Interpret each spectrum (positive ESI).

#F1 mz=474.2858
mz:119.085 ab:1000 <C9H11+>; mz:439.243 ab:818; mz:261.114 ab:579; mz:263.128 ab:471 <C15H19O4+>; mz:457.261 ab:452 <C27H37O6+ loss of NH3>; mz:59.062 ab:441; mz:161.132 ab:265 <C12H17+>; mz:135.080 ab:137 <C9H11O+>;
mz:133.065 ab:112 <C9H9O+>; mz:398.205 ab:92; mz:397.207 ab:78; mz:111.043 ab:75; mz:159.113 ab:75; mz:60.063 ab:74
Annotation?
Tentative composition C27H40NO6+. (p = 0.61). Retention 1.1 min.

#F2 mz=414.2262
mz:119.086 ab:1000 <C9H11+>; mz:397.201 ab:891 <C24H29O5+ loss of NH3>; mz:414.228 ab:352 <precursor>; mz:263.128 ab:287 <C15H19O4+>; mz:135.080 ab:224 <C9H11O+>; mz:133.065 ab:75 <C9H9O+>; mz:107.085 ab:61 <C8H11+>; mz:247.132 ab:46 <C15H19O3+>;
mz:129.055 ab:42 <C6H9O3+>; mz:207.101 ab:39; mz:217.122 ab:37; mz:159.117 ab:30; mz:199.110 ab:24; mz:157.100 ab:21
Best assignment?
C24H32NO5+; most likely C24H28O5 as [M+NH4]+. No structure assigned. (p = 0.88). Retention 0.9 min.

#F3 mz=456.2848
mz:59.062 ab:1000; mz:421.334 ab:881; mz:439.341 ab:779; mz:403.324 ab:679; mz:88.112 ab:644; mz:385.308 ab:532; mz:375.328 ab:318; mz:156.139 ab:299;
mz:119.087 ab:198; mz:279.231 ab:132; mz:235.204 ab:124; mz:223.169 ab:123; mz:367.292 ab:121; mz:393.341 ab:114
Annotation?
Small ions: 156.139 C9H18NO+, 88.112 C5H14N+. No confident formula. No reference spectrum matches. Retention 1.0 min.

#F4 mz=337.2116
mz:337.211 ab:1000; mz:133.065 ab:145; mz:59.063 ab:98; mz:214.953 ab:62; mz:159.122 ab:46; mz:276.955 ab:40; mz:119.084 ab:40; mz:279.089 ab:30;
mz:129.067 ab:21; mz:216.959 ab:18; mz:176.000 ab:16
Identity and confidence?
Tentative composition C18H29N2O4+. Retention 1.1 min.

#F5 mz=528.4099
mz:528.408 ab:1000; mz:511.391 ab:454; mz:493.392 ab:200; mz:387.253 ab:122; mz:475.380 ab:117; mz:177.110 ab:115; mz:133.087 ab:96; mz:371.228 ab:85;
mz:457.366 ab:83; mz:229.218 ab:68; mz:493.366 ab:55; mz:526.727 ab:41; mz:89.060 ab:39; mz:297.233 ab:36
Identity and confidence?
Tentative composition C26H58NO9+. This spectrum alone may not be enough to confirm it. Retention 1.1 min.

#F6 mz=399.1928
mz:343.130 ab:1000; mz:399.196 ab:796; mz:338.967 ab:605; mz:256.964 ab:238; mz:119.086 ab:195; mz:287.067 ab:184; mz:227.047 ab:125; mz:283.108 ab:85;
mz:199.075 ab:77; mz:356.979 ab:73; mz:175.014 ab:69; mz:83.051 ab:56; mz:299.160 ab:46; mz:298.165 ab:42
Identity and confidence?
Losses from the precursor: C4H8 to 343.130. Small ions: 119.086 C9H11+. No confident formula. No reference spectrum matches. Retention 0.9 min.

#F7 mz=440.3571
mz:440.358 ab:1000 <precursor>; mz:423.332 ab:672 <C22H47O7+ loss of NH3>; mz:283.174 ab:276 <C12H27O7+>; mz:133.085 ab:135 <C6H13O3+>; mz:89.060 ab:105 <C4H9O2+>; mz:177.111 ab:71 <C8H17O4+>; mz:405.283 ab:49; mz:229.214 ab:46;
mz:289.151 ab:32; mz:387.289 ab:31; mz:337.234 ab:26; mz:119.089 ab:22; mz:273.240 ab:19; mz:88.111 ab:18
Best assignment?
[M+NH4]+ of C22H46O7; a weak lead is CCCCCCCCCCOCCOCCOCCOCCOCCOCCO or something close to it. (p = 0.59). Retention 1.2 min.
Possible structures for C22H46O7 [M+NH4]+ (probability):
  0.59 CCCCCCCCCCOCCOCCOCCOCCOCCOCCO
  0.05 CC(C)CCCCCCCOCCOCCOCCOCCOCCOCCO
  0.03 CCCCCC(CCC)COCCOCCOCCOCCOCCOCCO
  0.33 something else

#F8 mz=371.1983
mz:59.061 ab:1000 <C2H7N2+>; mz:371.194 ab:534 <precursor>; mz:268.262 ab:75; mz:185.127 ab:62 <C9H17N2O2+>; mz:175.009 ab:60; mz:221.148 ab:38; mz:315.137 ab:36; mz:119.082 ab:22
Which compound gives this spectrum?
Tentative composition C21H27N2O4+. This ion alone may not settle the call. (p = 0.51). Retention 1.1 min.

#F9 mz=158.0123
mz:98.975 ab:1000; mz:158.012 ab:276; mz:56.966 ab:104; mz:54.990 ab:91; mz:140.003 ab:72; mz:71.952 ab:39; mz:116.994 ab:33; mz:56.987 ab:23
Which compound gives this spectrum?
Reads as inorganic or metal-containing ion. (p = 0.80). Retention 1.1 min.

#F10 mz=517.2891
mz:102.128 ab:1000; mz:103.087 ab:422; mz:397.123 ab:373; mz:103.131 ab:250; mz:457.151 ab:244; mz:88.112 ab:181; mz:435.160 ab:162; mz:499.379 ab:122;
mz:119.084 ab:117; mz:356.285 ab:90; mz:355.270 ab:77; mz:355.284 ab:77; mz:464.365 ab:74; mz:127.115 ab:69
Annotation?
Small ions: 103.087 C4H11N2O+, 102.128 C6H16N+, 88.112 C5H14N+. No confident formula. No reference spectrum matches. Retention 0.9 min.

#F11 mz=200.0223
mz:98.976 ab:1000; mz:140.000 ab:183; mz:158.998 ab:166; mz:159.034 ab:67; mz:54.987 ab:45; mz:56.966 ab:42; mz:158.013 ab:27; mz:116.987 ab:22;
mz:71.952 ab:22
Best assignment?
Likely calcium adduct ion: CaC6H10NO4+. (p = 0.80). Retention 1.1 min.

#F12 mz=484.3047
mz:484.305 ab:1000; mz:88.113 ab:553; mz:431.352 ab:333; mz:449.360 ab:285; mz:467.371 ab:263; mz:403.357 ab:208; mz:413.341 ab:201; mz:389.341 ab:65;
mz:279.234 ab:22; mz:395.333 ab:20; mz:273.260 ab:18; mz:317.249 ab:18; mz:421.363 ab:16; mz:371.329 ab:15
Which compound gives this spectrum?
Tentative composition C22H47NO8P+. This spectrum alone may not be enough to confirm it. Retention 0.9 min.

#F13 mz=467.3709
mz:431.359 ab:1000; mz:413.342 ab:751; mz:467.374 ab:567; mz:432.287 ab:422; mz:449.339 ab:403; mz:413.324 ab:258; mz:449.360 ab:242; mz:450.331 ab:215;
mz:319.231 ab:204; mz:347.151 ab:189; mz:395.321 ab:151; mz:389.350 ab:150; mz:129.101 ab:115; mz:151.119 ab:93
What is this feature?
Losses from the precursor: H2O to 449.360, 3 H2O to 413.342. No confident formula. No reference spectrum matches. Retention 1.1 min.

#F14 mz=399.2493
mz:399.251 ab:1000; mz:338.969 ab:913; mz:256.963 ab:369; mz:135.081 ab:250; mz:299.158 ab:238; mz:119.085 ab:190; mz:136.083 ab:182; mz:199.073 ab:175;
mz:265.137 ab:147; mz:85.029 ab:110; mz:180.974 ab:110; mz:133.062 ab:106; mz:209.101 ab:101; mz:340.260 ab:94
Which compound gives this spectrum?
Tentative composition C23H36NaO4+. Retention 1.2 min.

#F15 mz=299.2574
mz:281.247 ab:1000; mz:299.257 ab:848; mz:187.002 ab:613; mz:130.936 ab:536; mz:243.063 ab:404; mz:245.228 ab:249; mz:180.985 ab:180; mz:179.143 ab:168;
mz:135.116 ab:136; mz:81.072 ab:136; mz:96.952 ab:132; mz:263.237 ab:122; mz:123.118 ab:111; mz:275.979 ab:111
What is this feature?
The ion is C18H35O3+. This scan alone may not settle the call. Retention 1.1 min.

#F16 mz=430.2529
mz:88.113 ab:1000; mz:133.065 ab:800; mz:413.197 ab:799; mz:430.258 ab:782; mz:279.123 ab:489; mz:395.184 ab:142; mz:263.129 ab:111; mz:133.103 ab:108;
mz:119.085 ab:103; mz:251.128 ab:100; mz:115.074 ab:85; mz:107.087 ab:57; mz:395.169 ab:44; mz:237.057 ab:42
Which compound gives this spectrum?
Small ions: 119.085 C9H11+, 107.087 C8H11+, 88.113 C5H14N+. No confident formula. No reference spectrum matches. Retention 0.9 min.

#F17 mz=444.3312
mz:444.331 ab:1000 <precursor>; mz:427.305 ab:566 <C24H43O6+ loss of NH3>; mz:315.181 ab:388 <C16H27O6+ from *c1ccc(OCCOCCOCCOCCOCCO)cc1>; mz:165.090 ab:96 <C10H13O2+>; mz:209.119 ab:72 <C15H15N+•>; mz:121.067 ab:63; mz:277.212 ab:51; mz:391.318 ab:47;
mz:177.108 ab:46; mz:133.084 ab:45; mz:167.112 ab:45; mz:119.083 ab:34; mz:263.243 ab:28; mz:427.182 ab:27
Which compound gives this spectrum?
Likely CC(C)(C)CC(C)(C)c1ccc(OCCOCCOCCOCCOCCO)cc1 (C24H42O6, [M+NH4]+). This scan alone may not settle the call. (p = 0.71). Retention 1.2 min.
Possible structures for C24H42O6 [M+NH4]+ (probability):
  0.71 CC(C)(C)CC(C)(C)c1ccc(OCCOCCOCCOCCOCCO)cc1
  0.29 something else

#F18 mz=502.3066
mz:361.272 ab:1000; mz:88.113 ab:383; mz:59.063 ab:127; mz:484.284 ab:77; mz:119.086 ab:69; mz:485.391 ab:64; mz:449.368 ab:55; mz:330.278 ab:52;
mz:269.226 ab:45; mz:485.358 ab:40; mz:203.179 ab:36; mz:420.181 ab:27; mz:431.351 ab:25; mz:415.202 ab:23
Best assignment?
Small ions: 119.086 C9H11+, 88.113 C5H14N+. Candidate ion formulas, none certain: C29H45NO4P+ (score 0.10, explains 60%). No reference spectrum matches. Retention 1.2 min.

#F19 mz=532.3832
mz:532.386 ab:1000 <precursor>; mz:515.356 ab:207 <C28H51O8+ loss of NH3>; mz:403.232 ab:56 <C20H35O8+ from *c1ccc(OCCOCCOCCOCCOCCOCCOCCO)cc1>; mz:473.202 ab:53; mz:277.216 ab:50 <C18H29O2+ from *CCOCCOc1ccc(C(C)(C)CC(C)(C)C)cc1>; mz:133.087 ab:30; mz:315.178 ab:28 <C16H27O6+>; mz:473.218 ab:25;
mz:514.385 ab:21; mz:177.113 ab:19; mz:233.185 ab:18; mz:89.059 ab:16; mz:104.105 ab:16; mz:165.089 ab:14
Which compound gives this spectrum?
Likely CC(C)(C)CC(C)(C)c1ccc(OCCOCCOCCOCCOCCOCCOCCO)cc1 (C28H50O8, [M+NH4]+). (p = 0.70). Retention 1.2 min.
Possible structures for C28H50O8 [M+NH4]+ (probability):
  0.70 CC(C)(C)CC(C)(C)c1ccc(OCCOCCOCCOCCOCCOCCOCCO)cc1
  0.03 CCCCCC(C)(C)c1ccc(OCCOCCOCCOCCOCCOCCOCCO)cc1
  0.27 something else

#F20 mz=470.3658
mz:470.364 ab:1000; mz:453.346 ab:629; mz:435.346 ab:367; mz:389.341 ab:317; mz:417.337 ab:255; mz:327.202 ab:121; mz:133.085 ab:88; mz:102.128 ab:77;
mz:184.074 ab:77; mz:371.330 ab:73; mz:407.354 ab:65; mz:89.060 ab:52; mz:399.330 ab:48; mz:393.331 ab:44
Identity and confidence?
Small ions: 102.128 C6H16N+, 89.060 C4H9O2+. No confident formula. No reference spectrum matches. Retention 1.0 min.

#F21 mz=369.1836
mz:313.119 ab:1000 <C17H17N2O4+ loss of C4H8>; mz:369.182 ab:639 <precursor>; mz:257.057 ab:152; mz:83.049 ab:129 <C5H7O+>; mz:175.015 ab:76; mz:227.044 ab:39; mz:55.057 ab:23; mz:309.180 ab:22;
mz:147.114 ab:21
What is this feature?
Tentative composition C21H25N2O4+. (p = 0.73). Retention 0.8 min.

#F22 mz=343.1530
mz:163.075 ab:1000 <C10H11O2+>; mz:105.034 ab:223 <C7H5O+>; mz:241.988 ab:27; mz:227.052 ab:26; mz:326.275 ab:26; mz:77.043 ab:26; mz:234.062 ab:25
Which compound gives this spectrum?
Tentatively Di(propylene glycol) dibenzoate, CC(COCC(C)OC(=O)c1ccccc1)OC(=O)c1ccccc1 (C20H22O5, [M+H]+). (p = 0.68). Retention 0.9 min.
Possible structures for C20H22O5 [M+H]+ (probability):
  0.68 Di(propylene glycol) dibenzoate, CC(COCC(C)OC(=O)c1ccccc1)OC(=O)c1ccccc1
  0.09 2-(2-benzoyloxypropoxy)propyl benzoate, CC(COC(=O)c1ccccc1)OCC(C)OC(=O)c1ccccc1
  0.08 3-(3-benzoyloxypropoxy)propyl benzoate, O=C(OCCCOCCCOC(=O)c1ccccc1)c1ccccc1
  0.08 2-(1-benzoyloxypropan-2-yloxy)propyl benzoate, CC(COC(=O)c1ccccc1)OC(C)COC(=O)c1ccccc1
  0.07 something else

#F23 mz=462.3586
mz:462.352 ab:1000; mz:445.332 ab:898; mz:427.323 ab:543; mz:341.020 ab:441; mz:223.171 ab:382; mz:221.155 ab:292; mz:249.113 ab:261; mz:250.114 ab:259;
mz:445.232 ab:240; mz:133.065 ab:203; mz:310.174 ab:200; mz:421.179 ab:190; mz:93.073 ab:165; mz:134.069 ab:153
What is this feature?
Losses from the precursor: NH3 to 445.332, H2O + NH3 to 427.323. No confident formula. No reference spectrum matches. Retention 1.2 min.

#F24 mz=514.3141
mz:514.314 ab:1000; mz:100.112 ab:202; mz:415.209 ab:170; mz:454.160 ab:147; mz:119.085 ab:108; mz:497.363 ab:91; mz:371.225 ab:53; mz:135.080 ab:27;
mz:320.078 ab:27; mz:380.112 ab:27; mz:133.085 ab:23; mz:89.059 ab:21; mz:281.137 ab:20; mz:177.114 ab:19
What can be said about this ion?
Small ions: 119.085 C9H11+, 100.112 C6H14N+, 89.059 C4H9O2+. No confident formula. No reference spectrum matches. Retention 0.8 min.

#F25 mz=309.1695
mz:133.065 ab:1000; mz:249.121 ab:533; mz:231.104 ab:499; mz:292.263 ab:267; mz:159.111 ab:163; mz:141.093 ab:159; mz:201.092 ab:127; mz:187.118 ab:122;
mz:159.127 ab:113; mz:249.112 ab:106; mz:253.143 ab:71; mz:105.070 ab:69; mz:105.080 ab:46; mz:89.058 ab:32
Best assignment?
Tentative composition C17H25O5+. This scan alone may not settle the call. Retention 1.3 min.

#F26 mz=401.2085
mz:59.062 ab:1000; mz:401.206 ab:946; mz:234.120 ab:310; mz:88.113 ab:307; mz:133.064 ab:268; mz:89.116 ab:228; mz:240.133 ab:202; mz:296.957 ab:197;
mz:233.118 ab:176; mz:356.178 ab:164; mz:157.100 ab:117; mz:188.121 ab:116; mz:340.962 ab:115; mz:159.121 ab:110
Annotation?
Small ions: 88.113 C5H14N+. No confident formula. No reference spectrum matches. Retention 1.0 min.

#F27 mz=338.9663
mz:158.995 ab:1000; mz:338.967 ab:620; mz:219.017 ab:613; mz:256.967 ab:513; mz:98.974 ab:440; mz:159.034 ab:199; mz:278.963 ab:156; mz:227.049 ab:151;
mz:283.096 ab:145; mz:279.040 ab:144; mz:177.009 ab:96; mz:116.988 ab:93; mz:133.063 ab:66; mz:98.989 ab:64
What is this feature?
Reads as inorganic or metal-containing ion. This scan alone may not settle the call. (p = 0.78). Retention 1.2 min.

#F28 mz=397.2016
mz:397.200 ab:1000 <precursor>; mz:135.080 ab:395 <C9H11O+>; mz:263.127 ab:342 <C15H19O4+>; mz:207.101 ab:323 <C12H15O3+>; mz:119.085 ab:257 <C9H11+>; mz:133.065 ab:166 <C9H9O+>; mz:107.086 ab:121 <C8H11+>; mz:199.112 ab:79 <C14H15O+>;
mz:149.095 ab:63 <C10H13O+>; mz:129.054 ab:47 <C6H9O3+>; mz:101.024 ab:45 <C4H5O3+>; mz:171.116 ab:44 <C13H15+>; mz:145.101 ab:44 <C11H13+>; mz:157.101 ab:44 <C12H13+>
Which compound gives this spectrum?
Tentative composition C24H29O5+. (p = 0.58). Retention 1.2 min.
Possible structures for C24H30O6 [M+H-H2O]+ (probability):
  0.10 Dimethyldibenzylidene sorbitol, Cc1ccc(C2OC3COC(c4ccc(C)c(C)c4)OC3C(C(O)CO)O2)cc1C
  0.03 Cc1cc(C)cc(C2OC3COC(c4cc(C)cc(C)c4)OC3C(C(O)CO)O2)c1
  0.87 something else

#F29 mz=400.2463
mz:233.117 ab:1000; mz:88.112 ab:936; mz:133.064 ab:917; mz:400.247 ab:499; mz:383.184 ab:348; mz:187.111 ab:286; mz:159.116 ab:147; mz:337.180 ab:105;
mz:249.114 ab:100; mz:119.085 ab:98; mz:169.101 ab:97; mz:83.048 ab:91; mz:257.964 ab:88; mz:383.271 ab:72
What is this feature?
Candidate ion formulas, none certain: C24H34NO4+ (score 0.67, explains 74%). Under C24H34NO4+: fragment formulas: 337.180 C22H25O3+, 233.117 C14H17O3+, 187.111 C13H15O+, 169.101 C13H13+, 159.116 C12H15+, 133.064 C9H9O+, 119.085 C9H11+, 88.112 C5H14N+, 83.048 C5H7O+. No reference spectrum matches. Retention 1.1 min.

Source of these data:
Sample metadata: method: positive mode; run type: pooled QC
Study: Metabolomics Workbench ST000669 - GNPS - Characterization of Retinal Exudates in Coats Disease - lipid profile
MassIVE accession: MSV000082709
